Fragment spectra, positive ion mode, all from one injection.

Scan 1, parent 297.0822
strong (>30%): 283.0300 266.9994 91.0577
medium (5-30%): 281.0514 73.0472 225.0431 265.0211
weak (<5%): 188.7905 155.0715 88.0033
Reads as iron adduct ion (FeC10H25O4S+). tR 323 s.

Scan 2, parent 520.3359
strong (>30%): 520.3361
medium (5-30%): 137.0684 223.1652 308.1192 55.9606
Ion C26H47N3NaO6+, likely [M+Na]+ of C26H47N3O6; structure open. This scan alone may not settle the call. tR 329 s.

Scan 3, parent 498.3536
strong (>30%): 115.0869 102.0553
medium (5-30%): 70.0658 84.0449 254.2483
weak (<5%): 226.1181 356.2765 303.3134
Best ion formula, uncertain: C26H48N3O6+. tR 328 s.

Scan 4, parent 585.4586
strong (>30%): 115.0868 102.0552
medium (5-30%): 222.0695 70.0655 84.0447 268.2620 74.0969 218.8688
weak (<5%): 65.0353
Low-mass fragments fit 115.0868 C5H11N2O+, 102.0552 C4H8NO2+, 84.0447 C4H6NO+, 74.0969 C4H12N+, 70.0655 C4H8N+. Ranked ion formulas (unconfirmed): C31H61N4O6+ 0.22. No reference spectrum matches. tR 338 s.

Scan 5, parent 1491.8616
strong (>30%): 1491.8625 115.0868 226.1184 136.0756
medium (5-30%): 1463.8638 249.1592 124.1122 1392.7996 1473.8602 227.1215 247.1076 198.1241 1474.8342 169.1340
Best ion formula, uncertain: C75H117N12O19+. The selected precursor is its M+2 isotope peak. tR 324 s.

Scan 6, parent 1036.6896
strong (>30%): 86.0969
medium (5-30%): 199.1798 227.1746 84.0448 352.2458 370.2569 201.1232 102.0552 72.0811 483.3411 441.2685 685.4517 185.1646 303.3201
Ion C53H94N7O13+, likely [M+H]+ of C53H93N7O13; structure open. Likely class: Peptidomimetics. tR 323 s.
Structure candidates for C53H93N7O13 [M+H]+, most likely first: Surfactin C, CC(C)CCCCCCCCCC1CC(O)=NC(CCC(=O)O)C(O)=NC(CC(C)C)C(O)=NC(CC(C)C)C(O)=NC(C(C)C)C(O)=NC(CC(=O)O)C(O)=NC(CC(C)C)C(O)=NC(CC(C)C)C(=O)O1: 0.30; CCCCCCCCCCCCC1CC(=O)NC(CCC(=O)O)C(=O)NC(CC(C)C)C(=O)NC(CC(C)C)C(=O)NC(C(C)C)C(=O)NC(CC(=O)O)C(=O)NC(CC(C)C)C(=O)NC(CC(C)C)C(=O)O1: 0.15; CC(C)CCCCCCCCCCC1OC(=O)C(CC(C)C)NC(=O)C(CC(C)C)NC(=O)C(CC(=O)O)NC(=O)C(C(C)C)NC(=O)C(CC(C)C)NC(=O)C(CC(C)C)NC(=O)C(CCC(=O)O)NC1=O: 0.07; CCC(C)CCCCCCCCC1CC(O)=NC(CCC(=O)O)C(O)=NC(CC(C)C)C(O)=NC(CC(C)C)C(O)=NC(C(C)C)C(O)=NC(CC(=O)O)C(O)=NC(CC(C)C)C(O)=NC(CC(C)C)C(=O)O1: 0.06; CCC(C)CCCCCCCCC1CC(=O)NC(CCC(=O)O)C(=O)NC(CC(C)C)C(=O)NC(CC(C)C)C(=O)NC(C(C)C)C(=O)NC(CC(=O)O)C(=O)NC(CC(C)C)C(=O)NC(C(C)CC)C(=O)O1: 0.05; other: 0.37

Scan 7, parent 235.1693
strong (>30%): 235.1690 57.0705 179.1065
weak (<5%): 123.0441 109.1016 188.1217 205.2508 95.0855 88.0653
Neutral losses: C4H8 to 179.1065. [M+H]+ of C15H22O2, probably 3,5-Ditert-butyl-4-hydroxybenzaldehyde, CC(C)(C)c1cc(C=O)cc(C(C)(C)C)c1O. tR 340 s.
Structure candidates for C15H22O2 [M+H]+, most likely first: 3,5-Ditert-butyl-4-hydroxybenzaldehyde, CC(C)(C)c1cc(C=O)cc(C(C)(C)C)c1O: 0.88; 3,5-Di-tert-butylsalicylaldehyde, CC(C)(C)c1cc(C=O)c(O)c(C(C)(C)C)c1: 0.06; other: 0.06

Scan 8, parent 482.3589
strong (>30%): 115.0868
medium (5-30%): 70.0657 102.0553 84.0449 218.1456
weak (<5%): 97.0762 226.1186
Best ion formula, uncertain: C26H48N3O5+. tR 345 s.

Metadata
The study covers: Botrytis cinerea, Bacillus subtilis
Acquired on: Q Exactive HF
Preparation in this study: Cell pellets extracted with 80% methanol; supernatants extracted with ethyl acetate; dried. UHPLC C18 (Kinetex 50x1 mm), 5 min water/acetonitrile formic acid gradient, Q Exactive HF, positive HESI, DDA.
Method: C18 LC-MS positive mode, Q Exactive HF, DDA
Data set: Botrytis-Bacillus - Interaction
